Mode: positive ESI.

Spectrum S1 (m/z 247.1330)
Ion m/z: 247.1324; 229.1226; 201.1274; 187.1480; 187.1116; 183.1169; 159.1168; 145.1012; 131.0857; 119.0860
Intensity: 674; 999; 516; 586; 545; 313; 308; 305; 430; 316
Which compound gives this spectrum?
Mass differences fit H2O to 229.1226, CH2O2 to 201.1274, C2H4O2 to 187.1116, CH2O2 + H2O to 183.1169. Small ions: 159.1168 C12H15+, 145.1012 C11H13+, 131.0857 C10H11+, 119.0860 C9H11+. Eluted at 3.5 min.

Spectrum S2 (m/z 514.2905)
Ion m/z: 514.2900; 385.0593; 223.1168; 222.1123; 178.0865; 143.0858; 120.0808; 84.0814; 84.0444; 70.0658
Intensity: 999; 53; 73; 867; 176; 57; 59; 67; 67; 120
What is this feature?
Candidate ion formulas, none certain: C28H40N3O6+ (score 0.50, explains 89%). If C28H40N3O6+: peaks explained: 222.1123 C12H16NO3+, 178.0865 C10H12NO2+, 143.0858 C11H11+, 120.0808 C8H10N+, 84.0814 C5H10N+, 84.0444 C4H6NO+, 70.0658 C4H8N+. Eluted at 3.7 min.

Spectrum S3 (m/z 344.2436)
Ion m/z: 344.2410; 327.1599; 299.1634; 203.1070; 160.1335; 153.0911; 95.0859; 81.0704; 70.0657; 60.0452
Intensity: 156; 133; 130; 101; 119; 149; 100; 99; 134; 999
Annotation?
Small ions: 160.1335 C8H18NO2+, 95.0859 C7H11+, 81.0704 C6H9+, 70.0657 C4H8N+. Eluted at 3.7 min.

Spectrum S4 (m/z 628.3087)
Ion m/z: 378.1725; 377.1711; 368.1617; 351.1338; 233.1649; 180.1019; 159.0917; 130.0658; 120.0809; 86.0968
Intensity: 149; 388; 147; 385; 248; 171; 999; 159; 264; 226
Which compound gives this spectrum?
Small ions: 159.0917 C10H11N2+, 130.0658 C9H8N+, 120.0809 C8H10N+, 86.0968 C5H12N+. Often a marker: 159.0917 (tryptophan immonium), 130.0658 (indole methylene), 120.0809 (phenylalanine immonium); isomers are possible. Eluted at 3.8 min.

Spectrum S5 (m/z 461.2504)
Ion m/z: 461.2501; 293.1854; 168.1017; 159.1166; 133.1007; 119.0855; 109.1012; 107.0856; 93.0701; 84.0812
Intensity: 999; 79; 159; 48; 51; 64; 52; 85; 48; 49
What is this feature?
Small ions: 159.1166 C12H15+, 119.0855 C9H11+, 109.1012 C8H13+, 107.0856 C8H11+, 93.0701 C7H9+, 84.0812 C5H10N+. Often a marker: 84.0812 (lysine or pipecolate immonium); isomers are possible. Eluted at 3.8 min.

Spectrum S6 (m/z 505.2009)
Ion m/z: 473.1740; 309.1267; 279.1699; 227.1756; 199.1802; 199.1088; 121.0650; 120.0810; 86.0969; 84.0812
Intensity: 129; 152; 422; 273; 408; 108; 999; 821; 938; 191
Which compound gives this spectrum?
Small ions: 121.0650 C8H9O+, 120.0810 C8H10N+, 86.0969 C5H12N+, 84.0812 C5H10N+. Often a marker: 120.0810 (phenylalanine immonium), 86.0969 (leucine or isoleucine immonium), 84.0812 (lysine or pipecolate immonium); isomers are possible. Eluted at 3.8 min.

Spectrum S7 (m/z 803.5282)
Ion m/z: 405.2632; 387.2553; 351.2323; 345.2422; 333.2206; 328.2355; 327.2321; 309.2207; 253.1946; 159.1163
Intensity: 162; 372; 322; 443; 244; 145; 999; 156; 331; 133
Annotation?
No confident match or formula. Eluted at 4.0 min.

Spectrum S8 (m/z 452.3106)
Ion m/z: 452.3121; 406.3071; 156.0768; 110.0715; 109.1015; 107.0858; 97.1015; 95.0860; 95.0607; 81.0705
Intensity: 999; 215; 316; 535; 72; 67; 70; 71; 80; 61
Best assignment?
Ion C24H42N3O5+, likely [M+H]+ of C24H41N3O5; structure open. (p = 0.85). Eluted at 4.1 min.
Chance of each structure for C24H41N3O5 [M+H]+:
O=C(O)CCCCCCCCCCCCCCCCC(=O)NC(Cc1cnc[nH]1)C(=O)O (in silico) 12%
O=C(CCCCCCCC1OC1CCCCCCCCO)NC(Cc1cnc[nH]1)C(=O)O (in silico) 4%
none of these 84%
Assigned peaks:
452.3121: C24H42N3O5+ (precursor)
406.3071: C23H40N3O3+ (loss of CH2O2)
156.0768: C6H10N3O2+
110.0715: C5H8N3+
109.1015: C8H13+
107.0858: C8H11+
97.1015: C7H13+
95.0860: C7H11+
95.0607: C5H7N2+
81.0705: C6H9+

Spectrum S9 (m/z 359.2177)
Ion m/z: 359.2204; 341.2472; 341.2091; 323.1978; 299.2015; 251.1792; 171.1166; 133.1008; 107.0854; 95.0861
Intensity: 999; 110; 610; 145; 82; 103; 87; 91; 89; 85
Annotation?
Ion C20H32NaO4+, likely [M+Na]+ of C20H32O4; structure open. This scan alone may not settle the call. (p = 0.86). Eluted at 4.5 min.
Chance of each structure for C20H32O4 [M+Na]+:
Prostaglandin A1, CCCCCC(O)C=CC1C=CC(=O)C1CCCCCCC(=O)O 39%
none of these 61%
Assigned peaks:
359.2204: C20H32NaO4+ (precursor)
341.2091: C20H30NaO3+ (loss of H2O)
299.2015: C20H27O2+ (loss of H5NaO2)
251.1792: C19H23+
171.1166: C13H15+
133.1008: C10H13+
107.0854: C8H11+
95.0861: C7H11+

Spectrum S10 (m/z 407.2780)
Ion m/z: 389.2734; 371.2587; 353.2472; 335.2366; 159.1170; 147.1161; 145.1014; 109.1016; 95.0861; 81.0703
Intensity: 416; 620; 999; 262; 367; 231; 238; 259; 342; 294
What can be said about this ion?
Ion C24H39O5+, likely [M+H]+ of C24H38O5; structure open. Likely class: Steroids and steroid derivatives. (p = 0.87). Eluted at 4.5 min.
Chance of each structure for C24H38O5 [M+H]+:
CC(CCC(=O)O)C1CCC2C3C(=O)C(O)C4CC(O)CCC4(C)C3CCC12C 10%
CC(CCC(=O)O)C1CCC2C3C(=O)CC4CC(O)CCC4(C)C3C(O)CC12C 4%
3alpha,12beta-Dihydroxy-11-oxo-5beta-cholan-24-oic Acid, CC(CCC(=O)O)C1CCC2C3CCC4CC(O)CCC4(C)C3C(=O)C(O)C12C 4%
3alpha,9alpha-Dihydroxy-11-oxo-5beta-cholan-24-oic Acid, CC(CCC(=O)O)C1CCC2C3CCC4CC(O)CCC4(C)C3(O)C(=O)CC12C 3%
none of these 79%
Assigned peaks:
371.2587: C24H35O3+ (loss of 2 H2O)
353.2472: C24H33O2+ (loss of 3 H2O)
335.2366: C24H31O+ (loss of H8O4)
159.1170: C12H15+
147.1161: C11H15+
145.1014: C11H13+
109.1016: C8H13+
95.0861: C7H11+
81.0703: C6H9+

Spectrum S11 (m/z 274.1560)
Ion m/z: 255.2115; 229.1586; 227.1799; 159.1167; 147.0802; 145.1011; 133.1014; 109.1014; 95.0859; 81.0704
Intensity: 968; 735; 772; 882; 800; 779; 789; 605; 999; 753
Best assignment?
Small ions: 159.1167 C12H15+, 145.1011 C11H13+, 133.1014 C10H13+, 109.1014 C8H13+, 95.0859 C7H11+, 81.0704 C6H9+. Eluted at 4.6 min.

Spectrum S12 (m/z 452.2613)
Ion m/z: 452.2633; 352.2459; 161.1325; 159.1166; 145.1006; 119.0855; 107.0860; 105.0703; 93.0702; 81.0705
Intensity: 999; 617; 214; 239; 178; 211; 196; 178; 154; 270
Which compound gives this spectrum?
Small ions: 161.1325 C12H17+, 159.1166 C12H15+, 119.0855 C9H11+, 107.0860 C8H11+, 105.0703 C8H9+, 93.0702 C7H9+, 81.0705 C6H9+. Candidate ion formulas, none certain: C22H39NNaO7+ (score 0.22, explains 82%). Eluted at 4.8 min.

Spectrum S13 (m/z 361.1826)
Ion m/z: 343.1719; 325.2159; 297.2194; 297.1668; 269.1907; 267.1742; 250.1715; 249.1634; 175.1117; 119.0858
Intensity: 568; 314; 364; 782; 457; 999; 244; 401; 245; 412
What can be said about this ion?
Tentative composition C21H29O3S+. (p = 0.84). Eluted at 4.9 min.
Chance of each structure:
Tixocortol, CC12CCC(=O)C=C1CCC1C2C(O)CC2(C)C1CCC2(O)C(=O)CS as [M+H-H2O]+ 7%
CC(=O)SC1CC(=O)C=C2CCC3C4CCC(=O)C4(C)CCC3C21C as [M+H]+ 3%
none of these 90%
Assigned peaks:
343.1719: C21H27O2S+ (loss of H2O)
297.1668: C20H25S+ (loss of CH2O2 + H2O)
269.1907: C19H25O+ (loss of C2H4O2S)
267.1742: C19H23O+ (loss of C2H6O2S)
250.1715: C19H22+•
249.1634: C19H21+
175.1117: C12H15O+
119.0858: C9H11+

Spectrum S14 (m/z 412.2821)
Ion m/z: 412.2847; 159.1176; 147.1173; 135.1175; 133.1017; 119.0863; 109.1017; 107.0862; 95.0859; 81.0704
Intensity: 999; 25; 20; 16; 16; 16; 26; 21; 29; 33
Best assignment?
Small ions: 159.1176 C12H15+, 147.1173 C11H15+, 135.1175 C10H15+, 133.1017 C10H13+, 109.1017 C8H13+, 107.0862 C8H11+, 95.0859 C7H11+, 81.0704 C6H9+. Candidate ion formulas, none certain: C19H43NO6P+ (score 0.49, explains 87%). Eluted at 4.9 min.

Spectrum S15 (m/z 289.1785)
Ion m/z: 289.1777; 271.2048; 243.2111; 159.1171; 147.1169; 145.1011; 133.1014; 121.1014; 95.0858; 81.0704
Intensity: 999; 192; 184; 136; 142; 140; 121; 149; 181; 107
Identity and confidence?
Small ions: 159.1171 C12H15+, 147.1169 C11H15+, 145.1011 C11H13+, 133.1014 C10H13+, 95.0858 C7H11+, 81.0704 C6H9+. Eluted at 5.0 min.

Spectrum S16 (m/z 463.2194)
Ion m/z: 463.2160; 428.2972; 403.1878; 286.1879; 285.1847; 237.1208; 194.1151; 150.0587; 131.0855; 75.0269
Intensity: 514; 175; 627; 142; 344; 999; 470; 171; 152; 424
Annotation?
Small ions: 131.0855 C10H11+. Eluted at 5.2 min.

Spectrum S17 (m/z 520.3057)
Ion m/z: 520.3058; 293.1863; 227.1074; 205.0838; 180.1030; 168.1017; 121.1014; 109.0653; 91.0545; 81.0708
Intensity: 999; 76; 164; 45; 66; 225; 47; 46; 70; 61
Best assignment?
Small ions: 109.0653 C7H9O+, 91.0545 C7H7+. Often a marker: 91.0545 (benzyl or tropylium); isomers are possible. Eluted at 5.3 min.

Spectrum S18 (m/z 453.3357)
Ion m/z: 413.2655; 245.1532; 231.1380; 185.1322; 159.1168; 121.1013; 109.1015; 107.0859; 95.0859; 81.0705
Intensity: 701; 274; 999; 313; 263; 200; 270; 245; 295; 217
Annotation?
Ion C30H45O3+, likely [M+H]+ of C30H44O3; structure open. Likely class: Prenol lipids. (p = 0.77). Eluted at 5.3 min.
Assigned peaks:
245.1532: C16H21O2+
231.1380: C15H19O2+
185.1322: C14H17+
159.1168: C12H15+
109.1015: C8H13+
107.0859: C8H11+
95.0859: C7H11+
81.0705: C6H9+

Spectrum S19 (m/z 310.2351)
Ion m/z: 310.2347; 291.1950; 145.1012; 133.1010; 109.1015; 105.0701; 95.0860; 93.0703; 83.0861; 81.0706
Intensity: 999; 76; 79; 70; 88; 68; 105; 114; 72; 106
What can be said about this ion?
[M+Na]+ of C16H33NO3; a weak lead is Lauryl diethanolamide, CCCCCCCCCCCC(=O)N(CCO)CCO or something close to it. Another ion of the same compound would help confirm this. (p = 0.61). Eluted at 5.6 min.
Assigned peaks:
310.2347: C16H33NNaO3+ (precursor)
145.1012: C11H13+
133.1010: C10H13+
109.1015: C8H13+
105.0701: C8H9+
95.0860: C7H11+
93.0703: C7H9+
83.0861: C6H11+
81.0706: C6H9+

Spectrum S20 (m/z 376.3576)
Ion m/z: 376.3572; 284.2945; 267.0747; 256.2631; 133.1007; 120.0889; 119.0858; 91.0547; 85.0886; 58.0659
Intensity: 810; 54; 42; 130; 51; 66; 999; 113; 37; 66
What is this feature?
Ion C25H46NO+, likely [M]+ of C25H46NO; structure open. Likely class: Benzene and substituted derivatives. (p = 0.75). Eluted at 5.6 min.
Chance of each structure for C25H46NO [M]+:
CCc1ccc(C[N+](C)(C)CCCCCCCCCCCCCCO)cc1 (in silico) 15%
none of these 85%
Assigned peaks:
376.3572: C25H46NO+ (precursor)
284.2945: C18H38NO+ (loss of C7H8)
256.2631: C16H34NO+
133.1007: C10H13+
119.0858: C9H11+
91.0547: C7H7+
58.0659: C3H8N+

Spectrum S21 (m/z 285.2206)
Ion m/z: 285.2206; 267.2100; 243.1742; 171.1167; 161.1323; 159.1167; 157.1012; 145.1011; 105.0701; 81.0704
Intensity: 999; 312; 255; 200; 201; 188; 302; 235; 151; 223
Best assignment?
Composition C20H29O+; not identified further. (p = 1.00). Eluted at 5.8 min.
Assigned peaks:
285.2206: C20H29O+ (precursor)
243.1742: C17H23O+ (loss of C3H6)
171.1167: C13H15+
161.1323: C12H17+
159.1167: C12H15+
157.1012: C12H13+
145.1011: C11H13+
105.0701: C8H9+
81.0704: C6H9+

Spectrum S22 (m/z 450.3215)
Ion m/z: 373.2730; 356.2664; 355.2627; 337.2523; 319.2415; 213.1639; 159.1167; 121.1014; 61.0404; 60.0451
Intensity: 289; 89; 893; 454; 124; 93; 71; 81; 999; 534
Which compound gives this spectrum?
Tentative composition C26H44NO5+. Likely class: Steroids and steroid derivatives. (p = 0.78). Eluted at 5.8 min.
Assigned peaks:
373.2730: C24H37O3+ (loss of C2H7NO2)
355.2627: C24H35O2+ (loss of C2H9NO3)
337.2523: C24H33O+
319.2415: C24H31+
213.1639: C16H21+
159.1167: C12H15+

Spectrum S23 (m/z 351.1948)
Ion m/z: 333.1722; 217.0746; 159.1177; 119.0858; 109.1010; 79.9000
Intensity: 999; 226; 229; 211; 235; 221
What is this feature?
Small ions: 119.0858 C9H11+, 109.1010 C8H13+. Eluted at 6.0 min.

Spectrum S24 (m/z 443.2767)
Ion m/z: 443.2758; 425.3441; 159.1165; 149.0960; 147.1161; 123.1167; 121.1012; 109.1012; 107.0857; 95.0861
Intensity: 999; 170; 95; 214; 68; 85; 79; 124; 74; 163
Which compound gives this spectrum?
Small ions: 149.0960 C10H13O+, 123.1167 C9H15+, 109.1012 C8H13+, 107.0857 C8H11+, 95.0861 C7H11+. Eluted at 6.0 min.

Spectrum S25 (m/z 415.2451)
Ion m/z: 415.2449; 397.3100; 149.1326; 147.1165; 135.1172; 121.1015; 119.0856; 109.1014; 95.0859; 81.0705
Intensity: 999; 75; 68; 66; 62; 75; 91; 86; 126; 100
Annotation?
Tentative composition C23H36NaO5+. (p = 0.53). Eluted at 6.1 min.
Assigned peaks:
415.2449: C23H36NaO5+ (precursor)
149.1326: C11H17+
147.1165: C11H15+
135.1172: C10H15+
119.0856: C9H11+
109.1014: C8H13+
95.0859: C7H11+
81.0705: C6H9+

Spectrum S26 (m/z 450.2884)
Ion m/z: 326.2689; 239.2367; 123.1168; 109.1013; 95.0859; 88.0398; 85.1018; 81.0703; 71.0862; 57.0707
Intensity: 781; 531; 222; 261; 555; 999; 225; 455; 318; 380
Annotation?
Ion C22H44NO6S+, likely [M+H]+ of C22H43NO6S; structure open. (p = 0.70). Eluted at 6.2 min.
Assigned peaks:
326.2689: C19H36NO3+
239.2367: C16H31O+
123.1168: C9H15+
109.1013: C8H13+
95.0859: C7H11+
88.0398: C3H6NO2+
85.1018: C6H13+
81.0703: C6H9+
71.0862: C5H11+
57.0707: C4H9+

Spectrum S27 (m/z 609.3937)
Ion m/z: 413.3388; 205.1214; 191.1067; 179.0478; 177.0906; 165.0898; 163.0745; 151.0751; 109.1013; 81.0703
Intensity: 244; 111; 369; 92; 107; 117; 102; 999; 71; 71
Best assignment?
Small ions: 109.1013 C8H13+, 81.0703 C6H9+. Eluted at 6.2 min.

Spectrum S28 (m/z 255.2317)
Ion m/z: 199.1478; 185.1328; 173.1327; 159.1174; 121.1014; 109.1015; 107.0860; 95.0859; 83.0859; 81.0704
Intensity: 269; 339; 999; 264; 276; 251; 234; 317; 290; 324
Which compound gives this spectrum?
Composition C16H31O2+; not identified further. Eluted at 6.2 min.

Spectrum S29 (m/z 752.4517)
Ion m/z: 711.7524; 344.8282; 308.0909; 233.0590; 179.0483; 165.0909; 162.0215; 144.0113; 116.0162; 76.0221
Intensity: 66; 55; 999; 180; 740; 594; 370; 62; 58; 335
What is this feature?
Ion C39H66N3O9S+, likely [M+H]+ of C39H65N3O9S; structure open. (p = 0.84). Eluted at 6.3 min.
Assigned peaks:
308.0909: C10H18N3O6S+
233.0590: C8H13N2O4S+
179.0483: C5H11N2O3S+
165.0909: C10H13O2+
144.0113: C5H6NO2S+
116.0162: C4H6NOS+
76.0221: C2H6NS+

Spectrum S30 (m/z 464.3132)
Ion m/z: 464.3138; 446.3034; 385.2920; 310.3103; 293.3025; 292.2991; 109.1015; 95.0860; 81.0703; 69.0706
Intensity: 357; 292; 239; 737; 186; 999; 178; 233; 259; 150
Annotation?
Composition C23H47NO6P+; not identified further. Likely class: Glycerophospholipids. (p = 1.00). Eluted at 6.5 min.
Assigned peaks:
464.3138: C23H47NO6P+ (precursor)
446.3034: C23H45NO5P+ (loss of H2O)
310.3103: C20H40NO+
109.1015: C8H13+
95.0860: C7H11+
81.0703: C6H9+
69.0706: C5H9+

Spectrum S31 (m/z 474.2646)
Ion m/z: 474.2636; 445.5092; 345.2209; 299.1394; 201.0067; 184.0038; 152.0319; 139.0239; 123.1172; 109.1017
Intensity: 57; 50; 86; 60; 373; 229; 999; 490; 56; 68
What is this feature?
Ion C25H41NNaO4S+, likely [M+Na]+ of C25H41NO4S; structure open. Likely class: Prenol lipids. (p = 0.87). Eluted at 6.7 min.
Chance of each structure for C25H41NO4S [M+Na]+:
CC(=O)NC(CS(=O)CC=C(C)CCC=C(C)CCC=C(C)CCC=C(C)C)C(=O)O 48%
none of these 52%
Assigned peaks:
474.2636: C25H41NNaO4S+ (precursor)
152.0319: C5H7NNaO3+
123.1172: C9H15+
109.1017: C8H13+

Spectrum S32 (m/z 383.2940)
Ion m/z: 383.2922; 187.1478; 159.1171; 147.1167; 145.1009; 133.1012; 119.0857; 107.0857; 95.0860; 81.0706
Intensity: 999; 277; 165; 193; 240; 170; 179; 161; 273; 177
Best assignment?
Small ions: 159.1171 C12H15+, 147.1167 C11H15+, 145.1009 C11H13+, 133.1012 C10H13+, 119.0857 C9H11+, 107.0857 C8H11+, 95.0860 C7H11+, 81.0706 C6H9+. Eluted at 6.7 min.

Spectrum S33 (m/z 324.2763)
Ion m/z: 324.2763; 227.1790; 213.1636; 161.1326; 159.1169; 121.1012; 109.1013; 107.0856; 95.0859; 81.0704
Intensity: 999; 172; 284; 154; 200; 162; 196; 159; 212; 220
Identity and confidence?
Tentative composition C24H35+. The selected precursor is its M+1 isotope peak. (p = 0.71). Eluted at 6.8 min.

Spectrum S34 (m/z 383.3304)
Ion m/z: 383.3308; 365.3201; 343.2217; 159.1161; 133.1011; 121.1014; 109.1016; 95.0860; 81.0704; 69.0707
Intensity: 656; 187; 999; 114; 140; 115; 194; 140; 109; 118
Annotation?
Composition C27H43O+; not identified further. Likely class: Steroids and steroid derivatives. This scan alone may not settle the call. (p = 0.97). Eluted at 7.2 min.
Assigned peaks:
383.3308: C27H43O+ (precursor)
365.3201: C27H41+ (loss of H2O)
159.1161: C12H15+
133.1011: C10H13+
109.1016: C8H13+
95.0860: C7H11+
81.0704: C6H9+
69.0707: C5H9+

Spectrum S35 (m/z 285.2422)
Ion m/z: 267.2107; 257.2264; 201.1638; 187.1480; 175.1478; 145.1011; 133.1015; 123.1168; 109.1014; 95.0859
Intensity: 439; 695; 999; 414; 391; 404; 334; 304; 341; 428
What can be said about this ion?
Tentative composition C17H33O3+. (p = 0.86). Eluted at 7.4 min.
Assigned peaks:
201.1638: C15H21+ (loss of C2H12O3)
187.1480: C14H19+ (loss of C3H14O3)
145.1011: C11H13+
133.1015: C10H13+
123.1168: C9H15+
109.1014: C8H13+
95.0859: C7H11+

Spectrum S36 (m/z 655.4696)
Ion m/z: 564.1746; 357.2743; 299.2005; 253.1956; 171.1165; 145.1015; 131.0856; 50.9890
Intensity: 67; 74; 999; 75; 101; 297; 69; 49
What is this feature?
Small ions: 171.1165 C13H15+, 145.1015 C11H13+, 131.0856 C10H11+. Eluted at 7.9 min.

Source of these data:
Species: Rattus norvegicus
Instrument: Q Exactive
Preparation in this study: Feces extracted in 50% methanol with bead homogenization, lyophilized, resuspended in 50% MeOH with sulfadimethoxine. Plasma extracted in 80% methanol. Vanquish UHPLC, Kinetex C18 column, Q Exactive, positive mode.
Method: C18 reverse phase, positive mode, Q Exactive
Treatment: prebiotic diet (GOS and polydextrose)
Strain: Sprague Dawley
Extract: methanol-water methanol-water (1:1)
Material: feces
Time: time point 2
Latitude and longitude as deposited: 42.06 N, 87.67 W
Data set: ONR Primary - Stool and Plasma
Tags: ONR, GNPS, Metabolomics, Rat, Feces, Blood
